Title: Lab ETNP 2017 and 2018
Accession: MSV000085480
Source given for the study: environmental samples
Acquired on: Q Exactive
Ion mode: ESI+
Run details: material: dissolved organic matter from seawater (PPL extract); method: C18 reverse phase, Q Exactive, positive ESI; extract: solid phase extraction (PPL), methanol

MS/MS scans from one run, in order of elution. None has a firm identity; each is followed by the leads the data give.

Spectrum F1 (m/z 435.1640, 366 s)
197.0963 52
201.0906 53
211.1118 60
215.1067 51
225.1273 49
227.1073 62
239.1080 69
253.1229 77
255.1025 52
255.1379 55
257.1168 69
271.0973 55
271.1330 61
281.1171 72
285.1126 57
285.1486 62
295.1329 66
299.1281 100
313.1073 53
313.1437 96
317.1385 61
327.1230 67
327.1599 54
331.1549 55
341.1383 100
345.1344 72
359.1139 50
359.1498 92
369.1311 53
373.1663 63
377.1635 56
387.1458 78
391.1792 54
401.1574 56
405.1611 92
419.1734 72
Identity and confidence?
Reads as metal adduct ion.

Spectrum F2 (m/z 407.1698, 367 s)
157.1014 12 C12H13+
183.1164 10 C14H15+
199.1115 12 C14H15O+
211.1112 12 C15H15O+
213.0914 12 C14H13O2+
213.1272 13 C15H17O+
215.1069 14 C14H15O2+
223.1124 15 C16H15O+
225.1271 11 C16H17O+
227.1070 19 C15H15O2+
237.1279 11 C17H17O+
241.1220 21 C16H17O2+
251.1078 11
255.1014 16 C16H15O3+
255.1381 18 C17H19O2+
269.1171 25 C17H17O3+
273.1123 11 C16H17O4+
283.1331 24 C18H19O3+
287.1276 17 C17H19O4+
297.1120 15 C18H17O4+
297.1488 13 C19H21O3+
301.1073 10 C17H17O5+
301.1435 21 C18H21O4+
311.1277 25 C19H19O4+ loss of C2H8O4
315.1231 15 C18H19O5+ loss of C3H8O3
315.1591 16 C19H23O4+ loss of C2H4O4
325.1431 11 C20H21O4+ loss of CH6O4
329.1389 27 C19H21O5+ loss of C2H6O3
343.1541 23 C20H23O5+ loss of CH2O2 + H2O
347.1501 17
357.1340 18 C20H21O6+ loss of CH6O2
361.1651 20 C20H25O6+ loss of CH2O2
371.1464 13
375.1470 19
389.1580 30
407.1700 100 precursor
What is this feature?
Ion C21H27O8+, likely [M+H]+ of C21H26O8; structure open.

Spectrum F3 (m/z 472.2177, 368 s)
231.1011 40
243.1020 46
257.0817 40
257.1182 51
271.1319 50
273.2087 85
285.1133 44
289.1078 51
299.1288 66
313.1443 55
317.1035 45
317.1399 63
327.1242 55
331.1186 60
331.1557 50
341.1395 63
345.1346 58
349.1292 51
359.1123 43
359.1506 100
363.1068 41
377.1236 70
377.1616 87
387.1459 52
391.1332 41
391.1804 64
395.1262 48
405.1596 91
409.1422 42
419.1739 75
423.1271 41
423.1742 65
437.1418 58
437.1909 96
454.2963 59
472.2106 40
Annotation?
The ion is C22H34NO10+.

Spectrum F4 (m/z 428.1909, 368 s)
215.1073 25 C14H15O2+
217.0863 22 C13H13O3+
227.1069 30 C15H15O2+
229.1215 23 C15H17O2+
231.1012 31 C14H15O3+
241.1226 26
243.1377 22 C16H19O2+
245.1170 31 C15H17O3+
255.1020 34
259.1329 26 C16H19O3+
269.1171 26 C17H17O3+
271.1327 22 C17H19O3+
273.1122 52
283.0963 24 C17H15O4+
287.1279 58 C17H19O4+
291.1226 35 C16H19O5+
301.1071 38 C17H17O5+
301.1432 27 C18H21O4+
305.1383 42 C17H21O5+
315.1223 59 C18H19O5+
315.1590 26 C19H23O4+
319.1174 33 C17H19O6+
319.1543 28 C18H23O5+
329.1381 27 C19H21O5+ loss of CH9NO4
333.1331 85 C18H21O6+ loss of C2H9NO3
343.1171 28 C19H19O6+ loss of CH11NO3
347.1490 59 C19H23O6+ loss of CH7NO3
351.1440 52 C18H23O7+ loss of C2H7NO2
361.1279 61 C19H21O7+ loss of CH9NO2
365.1593 60 C19H25O7+ loss of CH5NO2
375.1431 50 C20H23O7+ loss of 2 H2O + NH3
375.1811 26
379.1388 69 C19H23O8+ loss of CH7NO
393.1523 100
393.1931 23
411.1647 60 C20H27O9+ loss of NH3
What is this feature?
Ion C20H30NO9+, likely [M+NH4]+ of C20H26O9; structure open.

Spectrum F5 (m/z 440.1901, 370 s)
213.0918 26 C14H13O2+
215.1075 26 C14H15O2+
227.1068 27 C15H15O2+
239.1075 30 C16H15O2+
241.1228 28 C16H17O2+
253.1234 26
257.1171 36 C16H17O3+
267.1015 27
271.1326 30 C17H19O3+
281.1172 26 C18H17O3+
285.1121 43
285.1483 28 C18H21O3+
299.1282 50 C18H19O4+
303.1227 31 C17H19O5+
313.1069 31 C18H17O5+
313.1436 30 C19H21O4+
317.1386 43 C18H21O5+
327.1227 59 C19H19O5+
327.1593 28 C20H23O4+
331.1175 27 C18H19O6+
331.1507 29
341.1378 31 C20H21O5+ loss of CH9NO4
345.1334 75 C19H21O6+ loss of C2H9NO3
355.1171 31 C20H19O6+ loss of CH11NO3
359.1489 53 C20H23O6+ loss of CH7NO3
359.1865 28
363.1445 40 C19H23O7+ loss of C2H7NO2
373.1280 63 C20H21O7+ loss of CH9NO2
377.1599 59 C20H25O7+ loss of CH5NO2
387.1367 35
387.1860 44
391.1383 61 C20H23O8+ loss of CH7NO
405.1504 100
405.1934 37
408.1685 40
423.1624 60
What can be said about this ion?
Ion C21H30NO9+, likely [M+NH4]+ of C21H26O9; structure open.

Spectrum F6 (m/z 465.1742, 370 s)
109.0649 7 C7H9O+
119.0855 7 C9H11+
197.0967 7 C14H13O+
215.1070 7 C14H15O2+
225.0920 7
241.1223 8 C16H17O2+
253.1244 7
267.1028 7
267.1384 8 C18H19O2+
271.1321 7 C17H19O3+
281.1165 9 C18H17O3+
283.1329 8 C18H19O3+
285.1124 7 C17H17O4+
295.1332 10 C19H19O3+
299.1284 8 C18H19O4+
309.1122 9
309.1483 8 C20H21O3+
313.1438 8 C19H21O4+
323.1271 8 C20H19O4+
327.1227 12 C19H19O5+
327.1593 8 C20H23O4+
337.1443 8 C21H21O4+
341.1385 12 C20H21O5+
345.1337 7 C19H21O6+
355.1159 8
355.1560 8
359.1489 9 C20H23O6+
369.1285 8
369.1746 7
373.1264 7
387.1403 11
401.1594 7 C22H25O7+ loss of CH2O2 + H2O
415.1333 9
433.1472 13
447.1590 13
465.1740 100 precursor
What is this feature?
Tentative composition C23H29O10+. A better scan would help confirm this.

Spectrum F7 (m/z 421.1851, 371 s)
157.1012 25 C12H13+
211.1120 25 C15H15O+
213.0912 28 C14H13O2+
215.1068 24 C14H15O2+
223.1131 25
227.1068 27 C15H15O2+
237.1283 27 C17H17O+
239.1076 24 C16H15O2+
241.1227 32 C16H17O2+
255.1011 32 C16H15O3+
255.1375 34 C17H19O2+
265.1233 25
269.1187 34
269.1494 23
279.1383 23 C19H19O2+
283.1328 35 C18H19O3+
297.1129 27
297.1488 37 C19H21O3+
301.1439 28 C18H21O4+
315.1238 26
315.1592 27 C19H23O4+
325.1436 39 C20H21O4+ loss of C2H8O4
329.1390 34 C19H21O5+ loss of C3H8O3
343.1176 33 C19H19O6+ loss of C3H10O2
343.1544 45 C20H23O5+ loss of C2H6O3
357.1700 36 C21H25O5+ loss of CH2O2 + H2O
361.1253 26
361.1678 29
371.1512 32
375.1825 27
385.1658 33
389.1184 29
389.1668 27
403.1368 23
403.1791 48
421.1908 100
Which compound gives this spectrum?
Ion C22H29O8+, likely [M+H]+ of C22H28O8; structure open.

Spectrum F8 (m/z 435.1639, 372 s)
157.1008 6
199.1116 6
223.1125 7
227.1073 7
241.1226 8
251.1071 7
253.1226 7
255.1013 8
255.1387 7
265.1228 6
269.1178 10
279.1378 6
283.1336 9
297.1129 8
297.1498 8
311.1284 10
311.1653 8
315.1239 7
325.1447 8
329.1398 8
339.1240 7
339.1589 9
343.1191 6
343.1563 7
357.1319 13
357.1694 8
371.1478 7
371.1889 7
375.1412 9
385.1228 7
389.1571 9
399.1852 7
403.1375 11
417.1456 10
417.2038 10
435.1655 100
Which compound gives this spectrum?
Reads as metal adduct ion.

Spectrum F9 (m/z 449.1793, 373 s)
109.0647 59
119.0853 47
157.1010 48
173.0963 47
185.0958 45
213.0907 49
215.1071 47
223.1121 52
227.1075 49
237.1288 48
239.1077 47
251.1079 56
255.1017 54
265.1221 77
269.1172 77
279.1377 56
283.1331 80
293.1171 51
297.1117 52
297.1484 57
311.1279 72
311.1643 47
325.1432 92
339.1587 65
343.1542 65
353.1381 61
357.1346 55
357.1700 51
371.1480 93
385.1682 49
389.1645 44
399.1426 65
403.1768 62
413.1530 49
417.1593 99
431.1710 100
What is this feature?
Reads as metal adduct ion.

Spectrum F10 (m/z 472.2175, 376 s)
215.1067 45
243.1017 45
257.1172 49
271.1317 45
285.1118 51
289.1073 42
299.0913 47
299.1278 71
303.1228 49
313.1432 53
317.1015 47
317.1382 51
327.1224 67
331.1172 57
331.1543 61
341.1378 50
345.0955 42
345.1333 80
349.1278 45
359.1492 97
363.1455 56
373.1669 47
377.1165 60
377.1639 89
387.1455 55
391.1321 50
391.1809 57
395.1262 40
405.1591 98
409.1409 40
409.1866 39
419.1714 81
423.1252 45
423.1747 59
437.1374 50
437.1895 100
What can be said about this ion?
Ion C22H34NO10+, likely [M+NH4]+ of C22H30O10; structure open. Some main peaks are unassigned, so the spectrum may be mixed.

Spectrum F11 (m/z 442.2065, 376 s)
215.1072 26 C14H15O2+
227.1071 31 C15H15O2+
229.1220 28 C15H17O2+
231.1014 32 C14H15O3+
241.1224 35 C16H17O2+
245.1180 30 C15H17O3+
269.1173 33
273.1121 33
283.1329 34 C18H19O3+
287.1281 49
297.1123 29 C18H17O4+
301.1070 35
301.1435 50 C18H21O4+
305.1385 29 C17H21O5+
311.1274 26 C19H19O4+
315.1226 51 C18H19O5+
319.1175 30
319.1548 26 C18H23O5+
329.1387 76 C19H21O5+
333.1332 45 C18H21O6+
343.1540 38 C20H23O5+ loss of CH9NO4
347.1115 44 C18H19O7+ loss of C3H13NO2
347.1493 76 C19H23O6+ loss of C2H9NO3
357.1329 35 C20H21O6+ loss of CH11NO3
361.1650 56 C20H25O6+ loss of CH7NO3
365.1201 29
365.1612 40
375.1451 70
379.1325 29
379.1788 49
389.1578 59
393.1077 37
393.1592 53
407.1306 29
407.1737 100
425.1877 53
Which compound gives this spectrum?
Ion C21H32NO9+, likely [M+NH4]+ of C21H28O9; structure open.

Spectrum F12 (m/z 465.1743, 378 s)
109.0648 6 C7H9O+
173.0957 7 C12H13O+
211.1123 7 C15H15O+
239.1084 7
241.1230 7 C16H17O2+
253.1219 7 C17H17O2+
257.1178 7 C16H17O3+
267.1026 8
267.1384 8 C18H19O2+
269.1176 6 C17H17O3+
281.1173 10 C18H17O3+
283.1328 8 C18H19O3+
285.1122 6 C17H17O4+
295.0965 6
295.1328 7 C19H19O3+
299.1280 7 C18H19O4+
309.1120 9
309.1482 7 C20H21O3+
313.1437 7 C19H21O4+
323.1279 8 C20H19O4+
327.1227 9 C19H19O5+
341.1379 9 C20H21O5+
341.1749 7 C21H25O4+
355.1194 7
355.1530 8 C21H23O5+
359.1497 7 C20H23O6+
369.1319 10
369.1702 8 C22H25O5+ loss of CH4O5
373.1245 6
387.1401 12
405.1549 7 C21H25O8+ loss of C2H4O2
415.1327 7
419.1694 7 C22H27O8+ loss of CH2O2
433.1482 11 C22H25O9+ loss of CH4O
447.1573 14
465.1738 100 precursor
What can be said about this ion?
Tentative composition C23H29O10+. A better scan would help confirm this.

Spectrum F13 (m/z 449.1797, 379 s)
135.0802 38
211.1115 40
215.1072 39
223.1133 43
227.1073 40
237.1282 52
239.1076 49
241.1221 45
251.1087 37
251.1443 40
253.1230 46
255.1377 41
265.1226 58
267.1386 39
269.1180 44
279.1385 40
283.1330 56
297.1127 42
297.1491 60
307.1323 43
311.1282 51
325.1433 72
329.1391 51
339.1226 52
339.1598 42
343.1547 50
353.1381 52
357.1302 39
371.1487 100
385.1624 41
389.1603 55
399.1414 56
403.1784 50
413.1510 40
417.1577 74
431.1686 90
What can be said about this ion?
Reads as metal adduct ion.

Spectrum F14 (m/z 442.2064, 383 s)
213.0923 28
215.1067 28 C14H15O2+
227.1071 32 C15H15O2+
241.1232 38 C16H17O2+
245.1174 38 C15H17O3+
255.1028 31
255.1388 33
259.1334 33 C16H19O3+
269.1170 45
273.1123 36
283.1332 33 C18H19O3+
287.1276 51
297.1121 29 C18H17O4+
301.1435 52 C18H21O4+
305.1386 34 C17H21O5+
315.1226 42 C18H19O5+
319.1173 31
319.1535 33 C18H23O5+
329.1385 72 C19H21O5+
333.1332 42 C18H21O6+
347.1114 44
347.1491 86 C19H23O6+ loss of C2H9NO3
357.1328 42 C20H21O6+ loss of CH11NO3
361.1271 37 C19H21O7+ loss of C2H11NO2
361.1651 39 C20H25O6+ loss of CH7NO3
365.1208 29
365.1606 43 C19H25O7+ loss of C2H7NO2
375.1443 76 C20H23O7+ loss of CH9NO2
379.1317 29
379.1787 52
389.1582 67 C21H25O7+ loss of 2 H2O + NH3
393.1161 29
393.1594 69
407.1301 32
407.1729 100
425.1865 51
What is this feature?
Ion C21H32NO9+, likely [M+NH4]+ of C21H28O9; structure open.

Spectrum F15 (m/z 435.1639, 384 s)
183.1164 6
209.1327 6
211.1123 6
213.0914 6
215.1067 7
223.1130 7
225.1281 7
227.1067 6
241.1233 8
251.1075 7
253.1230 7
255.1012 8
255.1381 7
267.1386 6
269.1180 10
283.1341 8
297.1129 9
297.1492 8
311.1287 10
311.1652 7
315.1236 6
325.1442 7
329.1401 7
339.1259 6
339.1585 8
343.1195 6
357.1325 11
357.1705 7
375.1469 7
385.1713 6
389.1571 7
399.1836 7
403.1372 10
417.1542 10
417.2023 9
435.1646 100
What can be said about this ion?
Reads as metal adduct ion.

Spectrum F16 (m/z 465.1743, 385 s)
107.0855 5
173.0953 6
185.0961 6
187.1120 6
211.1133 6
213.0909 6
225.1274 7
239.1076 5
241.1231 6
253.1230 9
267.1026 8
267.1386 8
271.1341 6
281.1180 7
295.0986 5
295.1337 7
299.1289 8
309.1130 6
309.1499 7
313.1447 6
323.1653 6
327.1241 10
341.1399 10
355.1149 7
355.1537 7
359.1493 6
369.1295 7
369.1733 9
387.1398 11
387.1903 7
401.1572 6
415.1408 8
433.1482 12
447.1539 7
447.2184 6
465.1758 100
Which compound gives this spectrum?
The ion is C23H29O10+. A better scan would help confirm this.
